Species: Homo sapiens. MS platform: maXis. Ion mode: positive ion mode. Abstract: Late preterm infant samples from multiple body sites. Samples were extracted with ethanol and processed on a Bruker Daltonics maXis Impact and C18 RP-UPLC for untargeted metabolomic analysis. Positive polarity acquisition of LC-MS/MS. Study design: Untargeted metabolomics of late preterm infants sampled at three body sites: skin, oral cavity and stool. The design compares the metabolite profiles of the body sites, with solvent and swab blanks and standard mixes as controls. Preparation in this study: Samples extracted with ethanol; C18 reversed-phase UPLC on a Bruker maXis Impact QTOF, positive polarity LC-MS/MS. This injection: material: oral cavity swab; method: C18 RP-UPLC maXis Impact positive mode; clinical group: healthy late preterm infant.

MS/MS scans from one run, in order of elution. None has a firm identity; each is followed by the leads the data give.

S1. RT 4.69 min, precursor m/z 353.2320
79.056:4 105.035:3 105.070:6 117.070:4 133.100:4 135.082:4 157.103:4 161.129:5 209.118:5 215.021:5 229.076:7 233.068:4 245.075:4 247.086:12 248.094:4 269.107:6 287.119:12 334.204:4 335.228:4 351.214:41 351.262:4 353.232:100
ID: Tentative composition C20H33O5+. This scan alone may not settle the call.

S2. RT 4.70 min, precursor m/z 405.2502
81.071:7[C6H9+] 83.086:12[C6H11+] 97.102:52[C7H13+] 105.034:7[C7H5O+] 107.086:22[C8H11+] 125.097:100[C8H13O+] 126.100:13 135.080:9[C9H11O+] 143.107:13[C8H15O2+] 149.059:10[C9H9O2+] 153.091:19[C9H13O2+] 171.102:29[C9H15O3+] 189.113:83[C9H17O4+] 217.145:61[C11H21O4+] 227.129:55[C12H19O4+] 228.136:6 245.140:61[C12H21O5+] 246.144:8 369.227:15[C20H33O6+ (2 H2O lost)] 387.238:49[C20H35O7+ (H2O lost)] 388.244:10 403.208:7
ID: Tentative composition C20H37O8+.

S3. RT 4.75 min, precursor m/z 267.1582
105.034:10[C7H5O+] 105.072:5[C8H9+] 109.029:4[C6H5O2+] 111.080:5[C7H11O+] 149.062:8[C9H9O2+] 207.135:7 210.105:4 215.025:11 267.158:100[precursor]
ID: Tentative composition C15H23O4+. This scan alone may not settle the call.
Structure candidates, most likely first: 21% CC1=COC2OC3(C)CCC4C(C)CCC1C24OO3 as [M+H]+; 12% Dihydroartemisinin, CC1CCC2C(C)C(O)OC3OC4(C)CCC1C32OO4 as [M+H-H2O]+; 67% something else

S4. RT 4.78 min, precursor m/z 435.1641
105.069:1 125.096:1 129.071:1[C10H9+] 131.086:2[C10H11+] 133.102:3[C10H13+] 142.078:1 157.102:1[C12H13+] 171.103:1[C9H15O3+] 175.112:11 189.110:1 193.123:1 227.127:2 235.134:21 236.137:3 245.140:3 295.155:1 317.137:4 377.158:12 378.162:2 433.225:2 433.259:3 435.164:100[precursor]
ID: Tentative composition C20H28NaO9+.

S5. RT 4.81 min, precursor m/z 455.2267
97.100:1 105.033:2 125.096:3[C8H13O+] 149.061:2[C9H9O2+] 171.104:3[C9H15O3+] 189.113:5[C9H17O4+] 211.095:16 212.099:2 227.128:2 245.139:7 246.142:1 247.101:1[C14H15O4+] 249.101:2[C10H17O7+] 263.081:2 267.123:20 268.123:2 285.121:2[C10H21O9+] 334.101:2 452.271:3 453.252:2 453.280:2 455.226:100[precursor]
ID: Tentative composition C21H36NaO9+.

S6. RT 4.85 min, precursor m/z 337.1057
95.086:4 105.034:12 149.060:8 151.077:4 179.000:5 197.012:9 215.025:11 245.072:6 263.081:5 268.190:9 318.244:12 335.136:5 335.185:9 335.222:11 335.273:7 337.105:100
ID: Tentative composition C18H18NaO5+. This scan alone may not settle the call.

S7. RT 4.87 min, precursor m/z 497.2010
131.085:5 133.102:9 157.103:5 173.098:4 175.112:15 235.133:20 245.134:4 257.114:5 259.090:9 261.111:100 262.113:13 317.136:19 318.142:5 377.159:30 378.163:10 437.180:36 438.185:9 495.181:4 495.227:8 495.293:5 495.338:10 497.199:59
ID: Reads as metal adduct ion.

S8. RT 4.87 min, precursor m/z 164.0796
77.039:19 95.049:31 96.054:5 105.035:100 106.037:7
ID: The ion is C10H11O2+. What was isolated is the M+1 isotope of that ion.
